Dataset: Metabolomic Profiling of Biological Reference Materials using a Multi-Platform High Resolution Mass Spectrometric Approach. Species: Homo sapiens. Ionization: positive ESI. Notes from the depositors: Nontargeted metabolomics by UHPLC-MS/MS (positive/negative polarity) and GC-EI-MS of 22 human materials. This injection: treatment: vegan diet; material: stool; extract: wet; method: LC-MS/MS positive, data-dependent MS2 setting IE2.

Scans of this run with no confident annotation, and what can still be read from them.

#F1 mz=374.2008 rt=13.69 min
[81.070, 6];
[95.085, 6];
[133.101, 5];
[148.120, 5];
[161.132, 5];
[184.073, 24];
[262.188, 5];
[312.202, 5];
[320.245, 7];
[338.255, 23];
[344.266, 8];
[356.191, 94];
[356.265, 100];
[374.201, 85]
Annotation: Best ion formula, uncertain: C20H30NaO5+. What was isolated is the M+1 isotope of that ion.

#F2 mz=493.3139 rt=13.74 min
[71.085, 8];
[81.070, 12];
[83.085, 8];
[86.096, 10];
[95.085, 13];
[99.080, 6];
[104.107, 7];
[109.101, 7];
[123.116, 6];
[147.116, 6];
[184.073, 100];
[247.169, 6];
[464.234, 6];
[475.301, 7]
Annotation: Small ions: 147.116 C11H15+, 123.116 C9H15+, 109.101 C8H13+, 104.107 C5H14NO+, 99.080 C6H11O+, 95.085 C7H11+, 86.096 C5H12N+, 83.085 C6H11+, 81.070 C6H9+, 71.085 C5H11+.

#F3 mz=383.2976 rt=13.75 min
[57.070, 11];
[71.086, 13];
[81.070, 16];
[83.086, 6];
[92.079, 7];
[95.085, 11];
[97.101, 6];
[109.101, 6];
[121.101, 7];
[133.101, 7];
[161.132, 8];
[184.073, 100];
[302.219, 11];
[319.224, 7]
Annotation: Small ions: 161.132 C12H17+, 133.101 C10H13+, 121.101 C9H13+, 109.101 C8H13+, 97.101 C7H13+, 95.085 C7H11+, 83.086 C6H11+, 81.070 C6H9+, 71.086 C5H11+, 57.070 C4H9+.

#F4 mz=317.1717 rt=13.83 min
[67.054, 13] = C5H7+;
[81.033, 10] = C5H5O+;
[81.070, 10] = C6H9+;
[95.049, 13] = C6H7O+;
[95.085, 11] = C7H11+;
[109.101, 15] = C8H13+;
[121.065, 14] = C8H9O+;
[121.101, 9] = C9H13+;
[133.101, 9] = C10H13+;
[145.102, 11] = C11H13+;
[233.152, 14] = C15H21O2+ (loss of C2H5NaO2);
[299.201, 11];
[299.237, 17];
[317.172, 100] = C17H26NaO4+ precursor
Annotation: Best ion formula, uncertain: C17H26NaO4+. This ion alone may not settle the call. (p = 0.82)

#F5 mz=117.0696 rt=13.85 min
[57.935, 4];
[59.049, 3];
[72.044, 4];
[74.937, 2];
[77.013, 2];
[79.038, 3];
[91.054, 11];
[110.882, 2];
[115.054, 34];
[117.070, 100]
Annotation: Ion formula C9H9+; adduct and structure open.

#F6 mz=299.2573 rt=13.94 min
[69.070, 41] = C5H9+;
[83.086, 42] = C6H11+;
[95.085, 37] = C7H11+;
[97.101, 40] = C7H13+;
[98.060, 43];
[111.116, 33] = C8H15+;
[145.101, 33] = C11H13+;
[185.132, 38];
[189.163, 35];
[228.073, 100];
[245.226, 34] = C18H29+ (loss of 3 H2O);
[256.262, 34];
[263.236, 42] = C18H31O+ (loss of 2 H2O);
[281.226, 87]
Annotation: Ion formula C18H35O3+; adduct and structure open. (p = 0.99).
Candidates for C18H34O3 [M+H]+, with the chance of each: FA 18:1+1O, CCCCCCCCC1OC1CCCCCCCC(=O)O: 0.10 | other: 0.90

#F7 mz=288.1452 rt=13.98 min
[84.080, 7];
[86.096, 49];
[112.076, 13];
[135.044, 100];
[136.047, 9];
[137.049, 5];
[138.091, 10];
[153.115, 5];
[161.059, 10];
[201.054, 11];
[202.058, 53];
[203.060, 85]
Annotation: Small ions: 138.091 C8H12NO+, 112.076 C6H10NO+, 86.096 C5H12N+, 84.080 C5H10N+.

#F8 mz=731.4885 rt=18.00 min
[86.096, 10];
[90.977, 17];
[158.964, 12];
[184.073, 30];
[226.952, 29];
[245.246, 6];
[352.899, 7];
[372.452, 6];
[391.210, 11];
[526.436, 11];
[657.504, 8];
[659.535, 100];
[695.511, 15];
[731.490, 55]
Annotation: Precursor loses HCl to 695.511. Small ions: 86.096 C5H12N+.
